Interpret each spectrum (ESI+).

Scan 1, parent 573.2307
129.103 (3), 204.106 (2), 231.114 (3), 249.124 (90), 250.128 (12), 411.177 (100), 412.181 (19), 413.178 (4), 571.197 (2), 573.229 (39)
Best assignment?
Ranked ion formulas (unconfirmed): C25H37N2O13+ (87% of fragment height). Neutral losses: C6H10O5 to 411.177, C12H20O10 to 249.124. tR 89 s.

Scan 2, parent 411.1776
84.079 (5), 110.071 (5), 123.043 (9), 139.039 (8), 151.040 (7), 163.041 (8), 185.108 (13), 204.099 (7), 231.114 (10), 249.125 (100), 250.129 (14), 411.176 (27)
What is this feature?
Neutral losses: C6H10O5 to 249.125. Fragments with one fitting formula: 139.039 C7H7O3+. tR 89 s.

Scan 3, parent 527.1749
109.028 (4, C6H5O2+), 109.100 (10), 131.049 (27, C9H7O+), 132.051 (4), 137.095 (25), 155.104 (10, C7H16NaO2+), 163.076 (11, C10H11O2+), 165.091 (45, C10H13O2+), 183.106 (6), 185.057 (17, C10H10NaO2+), 186.060 (5), 201.112 (8, C10H17O4+), 245.078 (5, C12H14NaO4+), 309.138 (4), 327.143 (17, C16H23O7+), 330.205 (4), 349.124 (8), 365.121 (8, C16H22NaO8+), 527.172 (100, precursor)
Annotation?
Best ion formula, uncertain: C22H32NaO13+. This ion alone may not settle the call. (p = 0.68). tR 93 s.

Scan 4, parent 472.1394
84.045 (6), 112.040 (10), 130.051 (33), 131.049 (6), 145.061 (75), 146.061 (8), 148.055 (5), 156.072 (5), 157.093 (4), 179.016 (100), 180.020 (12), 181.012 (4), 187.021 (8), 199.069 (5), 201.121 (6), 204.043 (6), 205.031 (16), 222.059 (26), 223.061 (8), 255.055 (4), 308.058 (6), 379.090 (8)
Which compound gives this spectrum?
Fragments with one fitting formula: 145.061 C5H9N2O3+, 112.040 C5H6NO2+. tR 93 s.

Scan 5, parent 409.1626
120.083 (6), 127.037 (8), 130.062 (7), 132.082 (9, C9H10N+), 156.081 (93, C11H10N+), 157.085 (16), 168.081 (5, C12H10N+), 170.061 (6, C11H8NO+), 174.092 (27, C11H12NO+), 184.080 (6), 185.110 (8), 188.070 (10, C11H10NO2+), 229.098 (7, C13H13N2O2+), 230.081 (32, C13H12NO3+), 231.085 (5), 231.113 (13, C13H15N2O2+), 247.106 (21), 249.124 (100, C13H17N2O3+), 250.128 (9)
Best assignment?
C19H25N2O8+; most likely C19H24N2O8 as [M+H]+. No structure assigned. A better scan would help confirm this. (p = 0.82). tR 94 s.

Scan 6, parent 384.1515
85.028 (4), 99.046 (6), 113.024 (11, C5H5O3+), 119.086 (4), 127.038 (44, C6H7O3+), 128.040 (4), 136.075 (5), 141.019 (31, C6H5O4+), 156.079 (4), 158.117 (7), 159.028 (18, C6H7O5+), 159.066 (15), 173.045 (31, C7H9O5+), 173.094 (11), 174.052 (4), 175.036 (4), 187.061 (100, C8H11O5+), 188.063 (12), 205.071 (5, C8H13O6+), 207.066 (6, C11H11O4+), 227.049 (5)
Identity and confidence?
C14H26NO11+; most likely C14H22O11 as [M+NH4]+. No structure assigned. (p = 0.87). tR 101 s.

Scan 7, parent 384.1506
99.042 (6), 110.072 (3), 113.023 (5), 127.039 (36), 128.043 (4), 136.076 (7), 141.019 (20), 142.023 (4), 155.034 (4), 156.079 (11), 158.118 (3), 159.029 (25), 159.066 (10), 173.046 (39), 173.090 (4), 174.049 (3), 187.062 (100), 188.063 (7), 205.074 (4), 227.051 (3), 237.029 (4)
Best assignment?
Fragments with one fitting formula: 141.019 C6H5O4+, 127.039 C6H7O3+, 113.023 C5H5O3+. tR 104 s.

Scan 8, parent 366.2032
72.083 (7), 102.056 (6, C4H8NO2+), 120.081 (100, C8H10N+), 121.084 (9), 135.042 (7), 136.050 (4, C6H6N3O+), 199.076 (6, C13H11O2+), 219.146 (14), 245.081 (28), 267.138 (9)
What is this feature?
[M+H]+ of C18H27N3O5; a weak lead is Thr-Phe-Val, CC(C)C(NC(=O)C(Cc1ccccc1)NC(=O)C(N)C(C)O)C(=O)O or something close to it. (p = 0.52). tR 108 s.

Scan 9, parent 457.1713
85.029 (6, C4H5O2+), 103.055 (5, C8H7+), 129.054 (7, C6H9O3+), 131.049 (47, C9H7O+), 132.053 (5), 147.066 (3), 149.060 (100, C9H9O2+), 150.064 (9), 161.060 (4, C10H9O2+), 455.153 (11)
Identity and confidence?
C21H29O11+; most likely C21H28O11 as [M+H]+. No structure assigned. (p = 0.72). tR 115 s.

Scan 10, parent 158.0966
115.053 (21), 116.061 (9), 117.058 (15, C8H7N+•), 118.061 (4), 128.051 (4, C9H6N+ (C2H6 lost)), 130.064 (12, C9H8N+ (C2H4 lost)), 142.065 (12, C10H8N+ (CH4 lost)), 143.073 (100, C10H9N+•), 144.077 (8), 156.081 (7), 158.095 (15, precursor)
Identity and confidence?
C11H12N+; most likely C11H11N as [M+H]+. No structure assigned. A better scan would help confirm this. (p = 0.91). tR 118 s.
Possible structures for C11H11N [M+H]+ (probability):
- 2,6-Dimethylquinoline, Cc1ccc2nc(C)ccc2c1: 0.27
- something else: 0.73

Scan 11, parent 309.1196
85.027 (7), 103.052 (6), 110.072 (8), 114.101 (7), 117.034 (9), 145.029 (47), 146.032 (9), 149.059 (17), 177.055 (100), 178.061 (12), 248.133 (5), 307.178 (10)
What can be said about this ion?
Ranked ion formulas (unconfirmed): C13H17N4O5+ (77% of fragment height). Top candidate: [M+H]+ of C13H16N4O5. Under C13H17N4O5+: fragments: 177.055 C10H9O3+, 145.029 C9H5O2+, 117.034 C8H5O+, 110.072 C5H8N3+. tR 118 s.

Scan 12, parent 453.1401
85.029 (5, C4H5O2+), 103.055 (8, C8H7+), 111.039 (2), 123.042 (19), 127.041 (4), 129.055 (6, C6H9O3+), 131.049 (63, C9H7O+), 139.038 (49, C7H7O3+), 140.041 (4), 145.056 (2), 147.046 (8), 149.060 (100, C9H9O2+), 151.039 (3), 161.060 (4, C10H9O2+), 165.055 (11, C9H9O3+), 169.047 (3), 191.070 (2), 207.066 (7, C11H11O4+), 291.088 (16, C15H15O6+), 292.090 (5), 293.096 (4), 295.129 (7)
Identity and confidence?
[M+H]+ of C21H24O11; a weak lead is Catechin 7-O-glucopyranoside, OCC1OC(Oc2cc(O)c3c(c2)OC(c2ccc(O)c(O)c2)C(O)C3)C(O)C(O)C1O or something close to it. Likely class: Flavonoids. (p = 0.51). tR 125 s.

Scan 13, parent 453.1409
103.054 (3), 119.046 (4), 120.082 (3), 123.044 (46, C7H7O2+), 129.057 (5), 131.050 (5, C9H7O+), 139.039 (100, C7H7O3+), 140.043 (8), 147.045 (17, C9H7O2+), 149.061 (27), 151.039 (6, C8H7O3+), 165.056 (15), 169.051 (3), 179.072 (7), 181.051 (3), 189.055 (3), 207.066 (18, C11H11O4+), 208.063 (4), 249.078 (5), 273.081 (3), 291.087 (37, C15H15O6+), 292.088 (4)
Identity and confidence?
[M+H]+ of C21H24O11; a weak lead is Catechin 7-O-glucopyranoside, OCC1OC(Oc2cc(O)c3c(c2)OC(c2ccc(O)c(O)c2)C(O)C3)C(O)C(O)C1O or something close to it. Likely class: Flavonoids. (p = 0.52). tR 128 s.
Possible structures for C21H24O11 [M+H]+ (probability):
- Catechin 7-O-glucopyranoside, OCC1OC(Oc2cc(O)c3c(c2)OC(c2ccc(O)c(O)c2)C(O)C3)C(O)C(O)C1O: 0.34
- Catechin-5-O-glucoside, OCC1OC(Oc2cc(O)cc3c2CC(O)C(c2ccc(O)c(O)c2)O3)C(O)C(O)C1O: 0.17
- Catechin 4'-O-glucopyranoside, OCC1OC(Oc2ccc(C3Oc4cc(O)cc(O)c4CC3O)cc2O)C(O)C(O)C1O: 0.07
- Catechin 3'-glucoside, OCC1OC(Oc2cc(C3Oc4cc(O)cc(O)c4CC3O)ccc2O)C(O)C(O)C1O: 0.05
- something else: 0.37

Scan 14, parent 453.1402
123.044 (20, C7H7O2+), 129.099 (4), 139.039 (100, C7H7O3+), 140.041 (5), 147.042 (14), 161.060 (3), 163.036 (4), 165.055 (16, C9H9O3+), 166.058 (4), 169.051 (4), 207.064 (19), 291.086 (22, C15H15O6+), 292.090 (6)
Annotation?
[M+H]+ of C21H24O11; a weak lead is Catechin 7-O-glucopyranoside, OCC1OC(Oc2cc(O)c3c(c2)OC(c2ccc(O)c(O)c2)C(O)C3)C(O)C(O)C1O or something close to it. Likely class: Flavonoids. (p = 0.53). tR 131 s.
Possible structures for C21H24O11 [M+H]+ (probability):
- Catechin 7-O-glucopyranoside, OCC1OC(Oc2cc(O)c3c(c2)OC(c2ccc(O)c(O)c2)C(O)C3)C(O)C(O)C1O: 0.35
- Catechin-5-O-glucoside, OCC1OC(Oc2cc(O)cc3c2CC(O)C(c2ccc(O)c(O)c2)O3)C(O)C(O)C1O: 0.17
- Catechin 4'-O-glucopyranoside, OCC1OC(Oc2ccc(C3Oc4cc(O)cc(O)c4CC3O)cc2O)C(O)C(O)C1O: 0.07
- Catechin 3'-glucoside, OCC1OC(Oc2cc(C3Oc4cc(O)cc(O)c4CC3O)ccc2O)C(O)C(O)C1O: 0.05
- something else: 0.36

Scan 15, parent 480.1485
230.140 (2), 347.094 (15, C12H20NaO10+), 348.096 (2), 374.107 (8), 480.149 (100, precursor)
Which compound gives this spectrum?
[M+Na]+ of C20H27NO11: amygdalin, N#CC(OC1OC(COC2OC(CO)C(O)C(O)C2O)C(O)C(O)C1O)c1ccccc1, or an isomer much like it. Likely class: Organooxygen compounds. A better scan would help confirm this. (p = 0.93). tR 137 s.
Possible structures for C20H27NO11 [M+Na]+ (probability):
- amygdalin, N#CC(OC1OC(COC2OC(CO)C(O)C(O)C2O)C(O)C(O)C1O)c1ccccc1: 0.43
- something else: 0.57

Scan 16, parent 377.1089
81.034 (2), 85.028 (6, C4H5O2+), 87.006 (4), 97.028 (6, C5H5O2+), 99.044 (3), 101.060 (5, C5H9O2+), 109.028 (10, C6H5O2+), 127.039 (17, C6H7O3+), 129.019 (6, C5H5O4+), 129.055 (100, C6H9O3+), 130.060 (4), 145.049 (5, C6H9O4+), 159.030 (8), 231.050 (4), 279.040 (2), 286.093 (2)
Best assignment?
[M+H]+ of C15H20O11; a weak lead is Furaneol 4-(6-malonylglucoside), CC1=C(OC2OC(COC(=O)CC(=O)O)C(O)C(O)C2O)C(=O)C(C)O1 or something close to it. (p = 0.54). tR 149 s.
Possible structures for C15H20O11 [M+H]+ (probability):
- Furaneol 4-(6-malonylglucoside), CC1=C(OC2OC(COC(=O)CC(=O)O)C(O)C(O)C2O)C(=O)C(C)O1: 0.54
- CC1=C(OC2OC(COC(=O)CC(=O)O)C(O)C(O)C2O)OC(C)C1=O: 0.05
- something else: 0.41

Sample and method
Source given for the study: food metagenome
Instrument: maXis
Sample: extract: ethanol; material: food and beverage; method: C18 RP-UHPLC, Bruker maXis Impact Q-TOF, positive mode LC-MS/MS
Study: Global Foodomics dataset 3500
Accession: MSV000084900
